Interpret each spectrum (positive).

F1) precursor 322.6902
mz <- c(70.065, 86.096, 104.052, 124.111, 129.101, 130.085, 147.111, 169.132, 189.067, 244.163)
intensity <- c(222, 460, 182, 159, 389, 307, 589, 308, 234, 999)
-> Small ions: 86.096 C5H12N+, 70.065 C4H8N+. Commonly read as 86.096 (leucine or isoleucine immonium), 70.065 (proline immonium), though other structures fit. Observed at 196 s.

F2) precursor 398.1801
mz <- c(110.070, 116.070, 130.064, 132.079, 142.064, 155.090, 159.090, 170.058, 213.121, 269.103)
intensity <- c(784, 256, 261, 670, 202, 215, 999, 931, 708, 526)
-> Unassigned. Observed at 196 s.

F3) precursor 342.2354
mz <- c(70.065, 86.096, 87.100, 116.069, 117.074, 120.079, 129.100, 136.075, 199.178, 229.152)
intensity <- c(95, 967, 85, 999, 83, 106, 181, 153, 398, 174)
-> Small ions: 86.096 C5H12N+, 70.065 C4H8N+. Commonly read as 86.096 (leucine or isoleucine immonium), though other structures fit. Observed at 197 s.

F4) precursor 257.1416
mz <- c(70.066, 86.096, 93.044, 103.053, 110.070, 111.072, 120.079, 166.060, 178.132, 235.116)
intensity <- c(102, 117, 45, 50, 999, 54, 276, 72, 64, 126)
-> Small ions: 86.096 C5H12N+, 70.066 C4H8N+. Observed at 198 s.

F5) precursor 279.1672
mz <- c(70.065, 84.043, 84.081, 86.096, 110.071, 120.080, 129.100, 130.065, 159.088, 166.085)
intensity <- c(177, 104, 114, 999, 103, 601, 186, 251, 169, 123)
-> Small ions: 86.096 C5H12N+, 84.081 C5H10N+, 70.065 C4H8N+. Commonly read as 86.096 (leucine or isoleucine immonium), 70.065 (proline immonium), though other structures fit. Observed at 199 s.

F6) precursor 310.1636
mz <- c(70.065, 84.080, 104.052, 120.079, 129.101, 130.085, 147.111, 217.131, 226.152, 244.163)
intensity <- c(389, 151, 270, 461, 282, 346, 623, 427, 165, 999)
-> Best ion formula, uncertain: C16H24NO5+. This scan alone may not settle the call. Observed at 202 s.

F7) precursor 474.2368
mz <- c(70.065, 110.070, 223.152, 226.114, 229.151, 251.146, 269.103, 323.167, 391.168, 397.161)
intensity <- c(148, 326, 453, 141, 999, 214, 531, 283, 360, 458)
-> Small ions: 70.065 C4H8N+. Observed at 203 s.

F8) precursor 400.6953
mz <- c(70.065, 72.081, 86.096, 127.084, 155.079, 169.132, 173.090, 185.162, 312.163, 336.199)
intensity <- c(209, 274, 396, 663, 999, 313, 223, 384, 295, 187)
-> Small ions: 86.096 C5H12N+, 72.081 C4H10N+, 70.065 C4H8N+. Commonly read as 86.096 (leucine or isoleucine immonium), 70.065 (proline immonium), though other structures fit. Observed at 205 s.

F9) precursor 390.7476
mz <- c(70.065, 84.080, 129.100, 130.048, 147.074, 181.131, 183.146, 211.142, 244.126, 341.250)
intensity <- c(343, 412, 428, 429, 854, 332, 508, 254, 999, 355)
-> Small ions: 84.080 C5H10N+, 70.065 C4H8N+. Commonly read as 84.080 (lysine or pipecolate immonium), 70.065 (proline immonium), though other structures fit. Observed at 205 s.

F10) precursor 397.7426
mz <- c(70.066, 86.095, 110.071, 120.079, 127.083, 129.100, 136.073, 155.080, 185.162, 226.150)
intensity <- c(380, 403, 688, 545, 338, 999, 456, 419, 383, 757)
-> Small ions: 110.071 C5H8N3+. Commonly read as 110.071 (histidine immonium), though other structures fit. Observed at 206 s.

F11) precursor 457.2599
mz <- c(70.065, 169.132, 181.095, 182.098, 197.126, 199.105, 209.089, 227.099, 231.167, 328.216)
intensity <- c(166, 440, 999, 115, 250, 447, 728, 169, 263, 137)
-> Neutral losses: C5H7NO3 to 328.216. Small ions: 70.065 C4H8N+. Commonly read as 70.065 (proline immonium), though other structures fit. Observed at 206 s.

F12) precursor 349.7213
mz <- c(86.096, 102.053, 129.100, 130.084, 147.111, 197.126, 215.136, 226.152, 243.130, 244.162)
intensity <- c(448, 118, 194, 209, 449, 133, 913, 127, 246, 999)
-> Small ions: 86.096 C5H12N+. Commonly read as 86.096 (leucine or isoleucine immonium), though other structures fit. Observed at 207 s.

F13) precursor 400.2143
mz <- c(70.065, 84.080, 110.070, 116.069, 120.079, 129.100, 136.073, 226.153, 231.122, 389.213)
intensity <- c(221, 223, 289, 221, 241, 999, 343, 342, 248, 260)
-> Small ions: 70.065 C4H8N+. Commonly read as 70.065 (proline immonium), though other structures fit. Observed at 208 s.

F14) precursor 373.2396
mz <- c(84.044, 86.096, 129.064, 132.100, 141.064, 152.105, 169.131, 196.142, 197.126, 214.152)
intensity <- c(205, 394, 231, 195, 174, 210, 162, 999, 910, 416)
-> Small ions: 86.096 C5H12N+. Commonly read as 86.096 (leucine or isoleucine immonium), though other structures fit. Observed at 208 s.

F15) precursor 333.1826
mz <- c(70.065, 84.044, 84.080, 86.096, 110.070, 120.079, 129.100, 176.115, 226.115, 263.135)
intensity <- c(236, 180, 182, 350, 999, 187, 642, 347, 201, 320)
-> Small ions: 86.096 C5H12N+, 84.044 C4H6NO+, 70.065 C4H8N+. Commonly read as 86.096 (leucine or isoleucine immonium), 84.044 (glutamate or glutamine fragment), 70.065 (proline immonium), though other structures fit. Observed at 209 s.

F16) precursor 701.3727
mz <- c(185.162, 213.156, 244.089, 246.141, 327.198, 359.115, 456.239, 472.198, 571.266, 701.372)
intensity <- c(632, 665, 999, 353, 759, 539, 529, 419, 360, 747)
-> Not annotated. Observed at 210 s.

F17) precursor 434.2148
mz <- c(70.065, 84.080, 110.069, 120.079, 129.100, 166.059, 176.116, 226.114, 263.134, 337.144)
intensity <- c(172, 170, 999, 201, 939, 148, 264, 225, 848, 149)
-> Small ions: 84.080 C5H10N+, 70.065 C4H8N+. Commonly read as 84.080 (lysine or pipecolate immonium), 70.065 (proline immonium), though other structures fit. Observed at 215 s.

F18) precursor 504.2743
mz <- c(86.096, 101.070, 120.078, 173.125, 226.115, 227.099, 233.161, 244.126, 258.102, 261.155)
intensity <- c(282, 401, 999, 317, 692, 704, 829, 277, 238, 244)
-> Small ions: 86.096 C5H12N+. Commonly read as 86.096 (leucine or isoleucine immonium), though other structures fit. Observed at 216 s.

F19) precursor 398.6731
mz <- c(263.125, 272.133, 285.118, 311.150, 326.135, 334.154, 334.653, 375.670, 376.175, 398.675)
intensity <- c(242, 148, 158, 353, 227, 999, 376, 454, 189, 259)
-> Not annotated. Observed at 235 s.

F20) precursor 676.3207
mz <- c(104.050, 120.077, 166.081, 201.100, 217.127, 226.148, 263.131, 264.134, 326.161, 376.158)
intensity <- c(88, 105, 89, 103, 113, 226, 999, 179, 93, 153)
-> Small ions: 104.050 C7H6N+. Observed at 266 s.

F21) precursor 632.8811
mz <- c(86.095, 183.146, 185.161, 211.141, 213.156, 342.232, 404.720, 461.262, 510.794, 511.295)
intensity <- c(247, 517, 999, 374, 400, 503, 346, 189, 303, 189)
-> Unassigned. Observed at 282 s.

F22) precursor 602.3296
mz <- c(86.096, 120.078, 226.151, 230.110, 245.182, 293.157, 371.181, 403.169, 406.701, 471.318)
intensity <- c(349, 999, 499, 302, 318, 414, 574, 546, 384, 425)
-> No confident match or formula. Observed at 282 s.

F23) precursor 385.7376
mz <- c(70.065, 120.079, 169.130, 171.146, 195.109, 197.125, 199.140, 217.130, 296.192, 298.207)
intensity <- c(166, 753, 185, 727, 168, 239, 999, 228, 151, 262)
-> Small ions: 70.065 C4H8N+. Commonly read as 70.065 (proline immonium), though other structures fit. Observed at 285 s.

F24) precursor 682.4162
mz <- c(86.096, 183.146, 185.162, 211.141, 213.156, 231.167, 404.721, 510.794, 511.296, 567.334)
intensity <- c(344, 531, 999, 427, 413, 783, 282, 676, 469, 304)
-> Small ions: 86.096 C5H12N+. Commonly read as 86.096 (leucine or isoleucine immonium), though other structures fit. Observed at 290 s.

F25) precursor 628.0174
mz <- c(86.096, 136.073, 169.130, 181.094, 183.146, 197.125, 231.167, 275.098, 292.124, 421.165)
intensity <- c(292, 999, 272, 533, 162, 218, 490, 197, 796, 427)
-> Small ions: 86.096 C5H12N+. Commonly read as 86.096 (leucine or isoleucine immonium), though other structures fit. Observed at 295 s.

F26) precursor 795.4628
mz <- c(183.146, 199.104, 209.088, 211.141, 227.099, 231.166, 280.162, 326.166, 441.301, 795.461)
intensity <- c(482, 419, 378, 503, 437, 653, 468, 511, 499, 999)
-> Unassigned. Observed at 295 s.

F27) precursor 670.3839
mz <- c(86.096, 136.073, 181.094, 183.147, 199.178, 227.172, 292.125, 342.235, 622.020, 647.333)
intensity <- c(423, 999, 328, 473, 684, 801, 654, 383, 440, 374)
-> Small ions: 86.096 C5H12N+. Commonly read as 86.096 (leucine or isoleucine immonium), though other structures fit. Observed at 303 s.

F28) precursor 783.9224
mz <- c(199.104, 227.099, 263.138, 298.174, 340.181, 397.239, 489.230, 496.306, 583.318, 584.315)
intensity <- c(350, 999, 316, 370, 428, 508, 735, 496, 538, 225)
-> Unassigned. Observed at 304 s.

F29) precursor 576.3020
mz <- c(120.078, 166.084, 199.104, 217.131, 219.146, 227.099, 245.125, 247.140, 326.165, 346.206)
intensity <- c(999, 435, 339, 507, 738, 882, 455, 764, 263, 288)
assignment <- c(NA, NA, "C4H15N4O5+", NA, "C8H19N4O3+", "C5H15N4O6+", "C9H17N4O4+", "C9H19N4O4+", NA, NA)
-> Likely formula C28H41N5O8 ([M+H]+, ion C28H42N5O8+). Observed at 305 s.

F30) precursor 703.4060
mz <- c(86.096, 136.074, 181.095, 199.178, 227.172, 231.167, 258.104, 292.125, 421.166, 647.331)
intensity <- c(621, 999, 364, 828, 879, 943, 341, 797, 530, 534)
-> Small ions: 86.096 C5H12N+. Commonly read as 86.096 (leucine or isoleucine immonium), though other structures fit. Observed at 306 s.

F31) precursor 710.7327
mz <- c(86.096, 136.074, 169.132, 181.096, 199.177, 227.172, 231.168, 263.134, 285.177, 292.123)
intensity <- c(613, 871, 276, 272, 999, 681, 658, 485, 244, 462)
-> Small ions: 86.096 C5H12N+. Commonly read as 86.096 (leucine or isoleucine immonium), though other structures fit. Observed at 309 s.

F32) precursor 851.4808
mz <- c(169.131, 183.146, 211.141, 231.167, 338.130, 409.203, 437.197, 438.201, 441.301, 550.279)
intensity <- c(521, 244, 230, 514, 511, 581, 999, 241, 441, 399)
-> No confident match or formula. Observed at 310 s.

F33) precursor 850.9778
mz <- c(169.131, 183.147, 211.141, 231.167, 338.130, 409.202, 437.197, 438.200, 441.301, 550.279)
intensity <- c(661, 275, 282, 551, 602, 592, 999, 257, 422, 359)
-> Unassigned. Observed at 311 s.

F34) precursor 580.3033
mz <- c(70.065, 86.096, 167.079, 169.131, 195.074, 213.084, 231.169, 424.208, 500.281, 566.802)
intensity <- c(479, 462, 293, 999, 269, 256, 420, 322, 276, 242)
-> Small ions: 86.096 C5H12N+, 70.065 C4H8N+. Commonly read as 86.096 (leucine or isoleucine immonium), 70.065 (proline immonium), though other structures fit. Observed at 311 s.

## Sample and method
Source given for the study: food metagenome
Instrument: maXis
This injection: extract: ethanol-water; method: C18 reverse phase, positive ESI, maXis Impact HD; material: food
Title: GFOP - Food - Plate1-26;28
Tags: Food, Global FoodOmics, GFOP, Beverage
